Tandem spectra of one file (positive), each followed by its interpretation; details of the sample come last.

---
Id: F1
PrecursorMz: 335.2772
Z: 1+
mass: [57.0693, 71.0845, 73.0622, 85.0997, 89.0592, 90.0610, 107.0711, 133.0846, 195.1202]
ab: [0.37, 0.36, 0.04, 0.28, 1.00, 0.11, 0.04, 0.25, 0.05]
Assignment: [M+H]+ of C18H38O5; a weak lead is 2-[2-[2-(2-decoxyethoxy)ethoxy]ethoxy]ethanol, CCCCCCCCCCOCCOCCOCCOCCO or something close to it. Class: Organooxygen compounds. Estimated probability 0.69. It comes off at 2.4 min.
Ranked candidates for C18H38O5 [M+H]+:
69% 2-[2-[2-(2-decoxyethoxy)ethoxy]ethoxy]ethanol, CCCCCCCCCCOCCOCCOCCOCCO
31% something else
Assigned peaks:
57.0693 C4H9+
71.0845 C5H11+
85.0997 C6H13+
107.0711 C4H11O3+
195.1202 C8H19O5+

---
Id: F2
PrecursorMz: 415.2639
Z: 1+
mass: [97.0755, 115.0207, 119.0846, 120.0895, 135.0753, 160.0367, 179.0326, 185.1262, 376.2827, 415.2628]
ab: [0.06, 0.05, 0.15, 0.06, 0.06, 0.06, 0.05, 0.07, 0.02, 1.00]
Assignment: [M+Na]+ of C20H40O7; a weak lead is 2-[2-[2-[2-(2-decoxyethoxy)ethoxy]ethoxy]ethoxy]acetic acid, CCCCCCCCCCOCCOCCOCCOCCOCC(=O)O or something close to it. A better scan would help confirm this. Estimated probability 0.62. It comes off at 2.4 min.
Ranked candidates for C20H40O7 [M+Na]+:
62% 2-[2-[2-[2-(2-decoxyethoxy)ethoxy]ethoxy]ethoxy]acetic acid, CCCCCCCCCCOCCOCCOCCOCCOCC(=O)O
38% something else
Assigned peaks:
119.0846 C9H11+
415.2628 C20H40NaO7+ (precursor)

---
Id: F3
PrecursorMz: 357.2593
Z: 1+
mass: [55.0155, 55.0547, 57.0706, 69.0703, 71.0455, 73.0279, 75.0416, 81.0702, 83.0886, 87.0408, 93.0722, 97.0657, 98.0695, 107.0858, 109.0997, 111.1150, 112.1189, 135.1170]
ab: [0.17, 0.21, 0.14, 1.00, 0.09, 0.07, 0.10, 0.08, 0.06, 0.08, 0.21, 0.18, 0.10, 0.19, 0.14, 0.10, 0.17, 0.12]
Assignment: Ion formula probably C20H37O5+. A better scan would help confirm this. Estimated probability 0.68. It comes off at 2.4 min.
Assigned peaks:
55.0547 C4H7+
57.0706 C4H9+
69.0703 C5H9+
73.0279 C3H5O2+
81.0702 C6H9+
97.0657 C6H9O+
107.0858 C8H11+
109.0997 C8H13+
111.1150 C8H15+
135.1170 C10H15+

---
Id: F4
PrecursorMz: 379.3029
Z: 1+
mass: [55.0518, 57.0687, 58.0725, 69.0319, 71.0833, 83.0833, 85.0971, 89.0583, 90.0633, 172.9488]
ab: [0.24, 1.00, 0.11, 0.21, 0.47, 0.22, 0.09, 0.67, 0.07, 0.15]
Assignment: Likely formula C20H42O6 ([M+H]+, ion C20H43O6+). A better scan would help confirm this. Estimated probability 0.83. It comes off at 2.4 min.
Ranked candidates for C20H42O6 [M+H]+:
31% 2-[2-[2-[2-(2-decoxyethoxy)ethoxy]ethoxy]ethoxy]ethanol, CCCCCCCCCCOCCOCCOCCOCCOCCO
5% CCCCCCC(C)CCOCCOCCOCCOCCOCCO
3% CCCCCCCC(C)COCCOCCOCCOCCOCCO
3% CCCCCC(C)CCCOCCOCCOCCOCCOCCO
3% CC(C)CCCCCCCOCCOCCOCCOCCOCCO
55% something else
Assigned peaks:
57.0687 C4H9+
69.0319 C4H5O+
89.0583 C4H9O2+

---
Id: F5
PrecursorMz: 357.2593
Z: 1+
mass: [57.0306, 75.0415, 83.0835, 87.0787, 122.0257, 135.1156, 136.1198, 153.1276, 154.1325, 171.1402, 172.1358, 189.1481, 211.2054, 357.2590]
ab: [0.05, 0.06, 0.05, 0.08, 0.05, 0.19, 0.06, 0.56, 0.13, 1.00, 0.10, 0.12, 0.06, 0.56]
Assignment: Ion formula probably C20H37O5+. A better scan would help confirm this. It comes off at 2.4 min.

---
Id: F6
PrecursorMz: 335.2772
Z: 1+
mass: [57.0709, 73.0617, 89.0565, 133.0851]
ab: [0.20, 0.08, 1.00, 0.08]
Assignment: Composition C18H39O5+; not identified further. A better scan would help confirm this. Much of the strong signal is not assigned to this ion. It comes off at 2.4 min.

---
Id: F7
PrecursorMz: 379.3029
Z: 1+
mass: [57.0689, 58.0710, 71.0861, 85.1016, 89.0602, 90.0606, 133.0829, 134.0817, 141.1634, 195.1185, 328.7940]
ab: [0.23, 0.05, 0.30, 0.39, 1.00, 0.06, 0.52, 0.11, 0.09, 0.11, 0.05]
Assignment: Likely formula C20H42O6 ([M+H]+, ion C20H43O6+). Class: Organooxygen compounds. A better scan would help confirm this. Estimated probability 0.91. It comes off at 2.4 min.
Ranked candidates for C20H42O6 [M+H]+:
43% 2-[2-[2-[2-(2-decoxyethoxy)ethoxy]ethoxy]ethoxy]ethanol, CCCCCCCCCCOCCOCCOCCOCCOCCO
5% CCCCCCC(C)CCOCCOCCOCCOCCOCCO
52% something else
Assigned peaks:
57.0689 C4H9+
71.0861 C5H11+
85.1016 C6H13+
89.0602 C4H9O2+
141.1634 C10H21+

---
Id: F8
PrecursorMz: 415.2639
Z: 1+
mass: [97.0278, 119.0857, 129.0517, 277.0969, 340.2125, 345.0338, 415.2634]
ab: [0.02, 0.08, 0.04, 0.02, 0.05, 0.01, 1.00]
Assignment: [M+Na]+ of C20H40O7; a weak lead is 2-[2-[2-[2-(2-decoxyethoxy)ethoxy]ethoxy]ethoxy]acetic acid, CCCCCCCCCCOCCOCCOCCOCCOCC(=O)O or something close to it. A better scan would help confirm this. Estimated probability 0.62. It comes off at 2.4 min.
Ranked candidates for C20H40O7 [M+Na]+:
62% 2-[2-[2-[2-(2-decoxyethoxy)ethoxy]ethoxy]ethoxy]acetic acid, CCCCCCCCCCOCCOCCOCCOCCOCC(=O)O
38% something else
Assigned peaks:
97.0278 C5H5O2+
119.0857 C9H11+
129.0517 C4H10NaO3+
415.2634 C20H40NaO7+ (precursor)

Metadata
Species: Antarctic bacteria
Instrument: Agilent QTOF
Sample metadata: treatment: untreated control; medium: CGA
Project: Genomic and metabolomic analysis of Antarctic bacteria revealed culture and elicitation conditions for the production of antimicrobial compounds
Tags: Metabolome, Antarctic, Bacteria
